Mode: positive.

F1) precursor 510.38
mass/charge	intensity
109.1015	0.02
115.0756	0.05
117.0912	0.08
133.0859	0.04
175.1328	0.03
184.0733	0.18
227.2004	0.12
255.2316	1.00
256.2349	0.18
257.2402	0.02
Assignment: Low-mass fragments fit 117.0912 C6H13O2+, 115.0756 C6H11O2+. No confident formula. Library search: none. RT = 1951 s

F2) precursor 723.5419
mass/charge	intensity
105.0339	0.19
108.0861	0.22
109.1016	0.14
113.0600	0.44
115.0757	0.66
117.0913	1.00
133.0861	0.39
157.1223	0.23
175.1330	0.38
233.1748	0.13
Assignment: Low-mass fragments fit 117.0913 C6H13O2+, 115.0757 C6H11O2+, 113.0600 C6H9O2+, 109.1016 C8H13+. No confident formula. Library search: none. RT = 1952 s

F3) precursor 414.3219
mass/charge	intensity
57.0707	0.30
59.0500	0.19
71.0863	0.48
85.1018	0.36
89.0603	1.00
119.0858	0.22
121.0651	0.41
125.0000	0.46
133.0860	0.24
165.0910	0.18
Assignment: Low-mass fragments fit 121.0651 C8H9O+, 119.0858 C9H11+, 89.0603 C4H9O2+, 85.1018 C6H13+, 71.0863 C5H11+, 59.0500 C3H7O+, 57.0707 C4H9+. Often a marker: 89.0603 (polyethylene glycol unit); isomers are possible. No confident formula. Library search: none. RT = 1952 s

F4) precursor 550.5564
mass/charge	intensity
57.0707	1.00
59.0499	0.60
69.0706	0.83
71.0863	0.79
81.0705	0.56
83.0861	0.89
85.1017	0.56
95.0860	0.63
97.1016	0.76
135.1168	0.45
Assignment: Low-mass fragments fit 135.1168 C10H15+, 97.1016 C7H13+, 95.0860 C7H11+, 85.1017 C6H13+, 83.0861 C6H11+, 81.0705 C6H9+, 71.0863 C5H11+, 69.0706 C5H9+, 59.0499 C3H7O+, 57.0707 C4H9+. No confident formula. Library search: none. RT = 1953 s

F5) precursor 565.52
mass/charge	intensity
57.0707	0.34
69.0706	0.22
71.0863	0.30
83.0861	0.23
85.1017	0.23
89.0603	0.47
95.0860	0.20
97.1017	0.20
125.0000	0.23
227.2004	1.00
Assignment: Low-mass fragments fit 97.1017 C7H13+, 95.0860 C7H11+, 89.0603 C4H9O2+, 85.1017 C6H13+, 83.0861 C6H11+, 71.0863 C5H11+, 69.0706 C5H9+, 57.0707 C4H9+. Often a marker: 89.0603 (polyethylene glycol unit); isomers are possible. No confident formula. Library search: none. RT = 1954 s

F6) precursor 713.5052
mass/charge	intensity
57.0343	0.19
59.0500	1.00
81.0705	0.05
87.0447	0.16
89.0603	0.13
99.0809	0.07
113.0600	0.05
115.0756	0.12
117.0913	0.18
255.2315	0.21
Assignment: Low-mass fragments fit 117.0913 C6H13O2+, 115.0756 C6H11O2+, 99.0809 C6H11O+, 89.0603 C4H9O2+, 87.0447 C4H7O2+, 81.0705 C6H9+, 59.0500 C3H7O+, 57.0343 C3H5O+. No confident formula. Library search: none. RT = 1955 s

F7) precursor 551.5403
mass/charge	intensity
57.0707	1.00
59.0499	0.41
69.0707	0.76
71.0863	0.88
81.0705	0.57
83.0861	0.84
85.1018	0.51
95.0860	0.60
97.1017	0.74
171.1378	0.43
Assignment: Low-mass fragments fit 97.1017 C7H13+, 95.0860 C7H11+, 85.1018 C6H13+, 83.0861 C6H11+, 81.0705 C6H9+, 71.0863 C5H11+, 69.0707 C5H9+, 59.0499 C3H7O+, 57.0707 C4H9+. No confident formula. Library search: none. RT = 1955 s

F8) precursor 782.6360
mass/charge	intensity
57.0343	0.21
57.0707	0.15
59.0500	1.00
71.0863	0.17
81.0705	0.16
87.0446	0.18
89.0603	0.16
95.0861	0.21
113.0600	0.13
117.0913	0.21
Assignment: Low-mass fragments fit 117.0913 C6H13O2+, 113.0600 C6H9O2+, 95.0861 C7H11+, 89.0603 C4H9O2+, 87.0446 C4H7O2+, 81.0705 C6H9+, 71.0863 C5H11+, 59.0500 C3H7O+, 57.0707 C4H9+, 57.0343 C3H5O+. Often a marker: 89.0603 (polyethylene glycol unit); isomers are possible. No confident formula. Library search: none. RT = 1955 s

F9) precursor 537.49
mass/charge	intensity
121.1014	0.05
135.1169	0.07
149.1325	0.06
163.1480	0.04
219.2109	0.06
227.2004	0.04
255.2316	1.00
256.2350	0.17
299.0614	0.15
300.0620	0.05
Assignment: Low-mass fragments fit 149.1325 C11H17+, 135.1169 C10H15+, 121.1014 C9H13+. No confident formula. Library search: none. RT = 1955 s

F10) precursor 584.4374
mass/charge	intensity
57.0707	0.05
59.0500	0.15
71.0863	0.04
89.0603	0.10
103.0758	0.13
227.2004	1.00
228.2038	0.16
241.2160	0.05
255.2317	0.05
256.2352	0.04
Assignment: Low-mass fragments fit 103.0758 C5H11O2+, 89.0603 C4H9O2+, 59.0500 C3H7O+. No confident formula. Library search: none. RT = 1955 s

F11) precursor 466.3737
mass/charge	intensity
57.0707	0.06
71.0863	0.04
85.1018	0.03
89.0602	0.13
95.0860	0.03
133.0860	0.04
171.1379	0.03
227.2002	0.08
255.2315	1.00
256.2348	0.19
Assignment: Low-mass fragments fit 89.0602 C4H9O2+, 57.0707 C4H9+. No confident formula. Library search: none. RT = 1956 s

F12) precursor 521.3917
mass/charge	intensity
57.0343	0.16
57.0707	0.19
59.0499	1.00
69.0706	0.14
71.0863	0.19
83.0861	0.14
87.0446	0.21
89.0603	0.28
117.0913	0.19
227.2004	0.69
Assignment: Low-mass fragments fit 117.0913 C6H13O2+, 89.0603 C4H9O2+, 87.0446 C4H7O2+, 83.0861 C6H11+, 71.0863 C5H11+, 69.0706 C5H9+, 59.0499 C3H7O+, 57.0707 C4H9+, 57.0343 C3H5O+. Often a marker: 89.0603 (polyethylene glycol unit); isomers are possible. No confident formula. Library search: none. RT = 1956 s

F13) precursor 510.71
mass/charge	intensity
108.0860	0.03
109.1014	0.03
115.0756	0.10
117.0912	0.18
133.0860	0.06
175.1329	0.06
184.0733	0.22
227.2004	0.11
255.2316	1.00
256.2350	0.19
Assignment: Low-mass fragments fit 117.0912 C6H13O2+, 115.0756 C6H11O2+. No confident formula. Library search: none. RT = 1956 s

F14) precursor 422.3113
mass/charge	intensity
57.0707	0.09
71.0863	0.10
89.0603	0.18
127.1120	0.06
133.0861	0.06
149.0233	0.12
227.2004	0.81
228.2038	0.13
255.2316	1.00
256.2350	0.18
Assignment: Low-mass fragments fit 89.0603 C4H9O2+, 71.0863 C5H11+, 57.0707 C4H9+. Often a marker: 89.0603 (polyethylene glycol unit); isomers are possible. No confident formula. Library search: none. RT = 1957 s

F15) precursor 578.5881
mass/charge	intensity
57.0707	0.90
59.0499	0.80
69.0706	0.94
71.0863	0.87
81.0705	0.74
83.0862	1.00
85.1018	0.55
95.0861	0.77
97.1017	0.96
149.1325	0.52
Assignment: Low-mass fragments fit 149.1325 C11H17+, 97.1017 C7H13+, 95.0861 C7H11+, 85.1018 C6H13+, 83.0862 C6H11+, 81.0705 C6H9+, 71.0863 C5H11+, 69.0706 C5H9+, 59.0499 C3H7O+, 57.0707 C4H9+. No confident formula. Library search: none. RT = 1958 s

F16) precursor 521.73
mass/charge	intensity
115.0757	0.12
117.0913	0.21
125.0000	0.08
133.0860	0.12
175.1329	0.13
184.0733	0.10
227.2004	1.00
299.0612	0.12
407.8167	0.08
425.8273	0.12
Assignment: Low-mass fragments fit 117.0913 C6H13O2+, 115.0757 C6H11O2+. No confident formula. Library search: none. RT = 1959 s

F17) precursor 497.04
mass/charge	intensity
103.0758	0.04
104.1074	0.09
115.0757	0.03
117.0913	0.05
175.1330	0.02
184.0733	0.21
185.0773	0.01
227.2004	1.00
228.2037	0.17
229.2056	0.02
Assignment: Low-mass fragments fit 117.0913 C6H13O2+, 104.1074 C5H14NO+. No confident formula. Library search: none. RT = 1959 s

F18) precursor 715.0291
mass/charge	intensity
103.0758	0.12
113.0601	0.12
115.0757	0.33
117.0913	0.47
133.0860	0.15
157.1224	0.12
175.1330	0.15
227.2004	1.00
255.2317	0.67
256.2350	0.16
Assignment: Low-mass fragments fit 117.0913 C6H13O2+, 115.0757 C6H11O2+, 113.0601 C6H9O2+, 103.0758 C5H11O2+. No confident formula. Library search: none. RT = 1960 s

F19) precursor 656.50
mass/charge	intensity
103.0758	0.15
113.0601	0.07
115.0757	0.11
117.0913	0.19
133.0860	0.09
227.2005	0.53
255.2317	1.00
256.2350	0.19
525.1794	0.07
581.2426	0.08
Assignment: Low-mass fragments fit 117.0913 C6H13O2+, 115.0757 C6H11O2+, 113.0601 C6H9O2+, 103.0758 C5H11O2+. No confident formula. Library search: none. RT = 1961 s

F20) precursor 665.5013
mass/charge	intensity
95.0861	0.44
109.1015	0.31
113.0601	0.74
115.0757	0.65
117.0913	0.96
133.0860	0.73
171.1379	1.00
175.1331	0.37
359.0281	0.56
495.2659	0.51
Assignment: Low-mass fragments fit 117.0913 C6H13O2+, 115.0757 C6H11O2+, 113.0601 C6H9O2+, 109.1015 C8H13+, 95.0861 C7H11+. No confident formula. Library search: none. RT = 1962 s

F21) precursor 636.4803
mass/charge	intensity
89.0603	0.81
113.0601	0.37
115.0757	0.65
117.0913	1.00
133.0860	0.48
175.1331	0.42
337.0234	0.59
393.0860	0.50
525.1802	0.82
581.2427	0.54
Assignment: Low-mass fragments fit 117.0913 C6H13O2+, 115.0757 C6H11O2+, 113.0601 C6H9O2+, 89.0603 C4H9O2+. Often a marker: 89.0603 (polyethylene glycol unit); isomers are possible. No confident formula. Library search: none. RT = 1962 s

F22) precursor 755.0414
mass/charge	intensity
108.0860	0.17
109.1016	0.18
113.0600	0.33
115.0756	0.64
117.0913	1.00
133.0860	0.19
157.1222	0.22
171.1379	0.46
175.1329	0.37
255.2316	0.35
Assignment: Low-mass fragments fit 117.0913 C6H13O2+, 115.0756 C6H11O2+, 113.0600 C6H9O2+, 109.1016 C8H13+. No confident formula. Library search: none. RT = 1962 s

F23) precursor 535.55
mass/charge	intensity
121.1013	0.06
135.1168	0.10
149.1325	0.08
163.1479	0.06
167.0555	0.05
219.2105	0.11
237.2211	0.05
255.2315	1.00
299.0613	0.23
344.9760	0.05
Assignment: Low-mass fragments fit 149.1325 C11H17+, 135.1168 C10H15+, 121.1013 C9H13+. No confident formula. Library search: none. RT = 1963 s

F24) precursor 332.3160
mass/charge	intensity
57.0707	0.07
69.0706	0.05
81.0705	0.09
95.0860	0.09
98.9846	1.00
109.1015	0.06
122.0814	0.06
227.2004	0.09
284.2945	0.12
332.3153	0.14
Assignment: Low-mass fragments fit 122.0814 C4H12NO3+, 109.1015 C8H13+, 95.0860 C7H11+, 81.0705 C6H9+, 69.0706 C5H9+, 57.0707 C4H9+. No confident formula. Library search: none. RT = 1963 s

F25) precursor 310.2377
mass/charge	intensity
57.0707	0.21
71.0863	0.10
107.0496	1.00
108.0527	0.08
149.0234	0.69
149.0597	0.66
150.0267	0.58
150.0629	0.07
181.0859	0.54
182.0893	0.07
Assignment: Low-mass fragments fit 107.0496 C7H7O+, 71.0863 C5H11+, 57.0707 C4H9+. No confident formula. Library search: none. RT = 1964 s

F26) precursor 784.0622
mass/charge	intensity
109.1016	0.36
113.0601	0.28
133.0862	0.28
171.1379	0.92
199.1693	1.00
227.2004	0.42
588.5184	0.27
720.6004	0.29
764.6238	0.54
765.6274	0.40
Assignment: Low-mass fragments fit 113.0601 C6H9O2+, 109.1016 C8H13+. No confident formula. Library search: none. RT = 1965 s

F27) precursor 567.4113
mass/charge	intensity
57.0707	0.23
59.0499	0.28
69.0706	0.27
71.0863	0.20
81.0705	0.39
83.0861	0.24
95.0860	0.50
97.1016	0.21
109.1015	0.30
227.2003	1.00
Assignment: Low-mass fragments fit 109.1015 C8H13+, 97.1016 C7H13+, 95.0860 C7H11+, 83.0861 C6H11+, 81.0705 C6H9+, 71.0863 C5H11+, 69.0706 C5H9+, 59.0499 C3H7O+, 57.0707 C4H9+. No confident formula. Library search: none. RT = 1966 s

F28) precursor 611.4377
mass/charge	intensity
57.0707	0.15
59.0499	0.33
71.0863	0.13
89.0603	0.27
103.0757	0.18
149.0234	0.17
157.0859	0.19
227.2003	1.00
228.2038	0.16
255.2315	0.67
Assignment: Low-mass fragments fit 103.0757 C5H11O2+, 89.0603 C4H9O2+, 71.0863 C5H11+, 59.0499 C3H7O+, 57.0707 C4H9+. Often a marker: 89.0603 (polyethylene glycol unit); isomers are possible. No confident formula. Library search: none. RT = 1967 s

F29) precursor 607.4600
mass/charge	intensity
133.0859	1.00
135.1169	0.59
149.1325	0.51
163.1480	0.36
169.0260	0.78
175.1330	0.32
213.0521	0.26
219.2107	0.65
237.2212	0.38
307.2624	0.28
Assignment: Low-mass fragments fit 149.1325 C11H17+, 135.1169 C10H15+. No confident formula. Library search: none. RT = 1967 s

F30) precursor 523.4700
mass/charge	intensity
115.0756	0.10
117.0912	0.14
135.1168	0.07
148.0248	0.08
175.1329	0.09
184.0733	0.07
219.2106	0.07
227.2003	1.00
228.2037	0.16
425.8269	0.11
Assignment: Low-mass fragments fit 135.1168 C10H15+, 115.0756 C6H11O2+. No confident formula. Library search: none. RT = 1968 s

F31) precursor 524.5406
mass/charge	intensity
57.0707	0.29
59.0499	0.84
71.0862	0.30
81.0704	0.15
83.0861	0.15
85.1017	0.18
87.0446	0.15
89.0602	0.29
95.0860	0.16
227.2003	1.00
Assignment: Low-mass fragments fit 95.0860 C7H11+, 89.0602 C4H9O2+, 87.0446 C4H7O2+, 85.1017 C6H13+, 83.0861 C6H11+, 81.0704 C6H9+, 71.0862 C5H11+, 59.0499 C3H7O+, 57.0707 C4H9+. Often a marker: 89.0602 (polyethylene glycol unit); isomers are possible. No confident formula. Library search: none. RT = 1971 s

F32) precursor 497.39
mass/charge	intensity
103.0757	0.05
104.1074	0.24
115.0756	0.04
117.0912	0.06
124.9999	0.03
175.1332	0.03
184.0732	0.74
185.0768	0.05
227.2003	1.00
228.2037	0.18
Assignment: Low-mass fragments fit 104.1074 C5H14NO+, 103.0757 C5H11O2+. Often a marker: 104.1074 (choline); isomers are possible. No confident formula. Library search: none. RT = 1971 s

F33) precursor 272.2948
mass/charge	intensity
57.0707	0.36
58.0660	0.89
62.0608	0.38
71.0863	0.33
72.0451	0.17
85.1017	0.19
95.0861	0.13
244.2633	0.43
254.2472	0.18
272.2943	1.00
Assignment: Low-mass fragments fit 85.1017 C6H13+, 72.0451 C3H6NO+, 71.0863 C5H11+, 62.0608 C2H8NO+, 58.0660 C3H8N+, 57.0707 C4H9+. No confident formula. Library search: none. RT = 1972 s

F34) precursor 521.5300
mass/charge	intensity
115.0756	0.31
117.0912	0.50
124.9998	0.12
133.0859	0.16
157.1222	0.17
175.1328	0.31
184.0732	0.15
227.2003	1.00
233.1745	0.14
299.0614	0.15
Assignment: Low-mass fragments fit 117.0912 C6H13O2+, 115.0756 C6H11O2+. No confident formula. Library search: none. RT = 1972 s

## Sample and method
Organism: Theonella swinhoei
Mass spectrometer: Q Exactive
Preparation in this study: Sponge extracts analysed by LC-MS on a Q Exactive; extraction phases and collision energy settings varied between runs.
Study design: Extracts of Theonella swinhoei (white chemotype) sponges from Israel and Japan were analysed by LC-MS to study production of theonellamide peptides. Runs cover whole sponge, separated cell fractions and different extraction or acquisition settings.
Title: Theonella swinhoei (white chemotype)
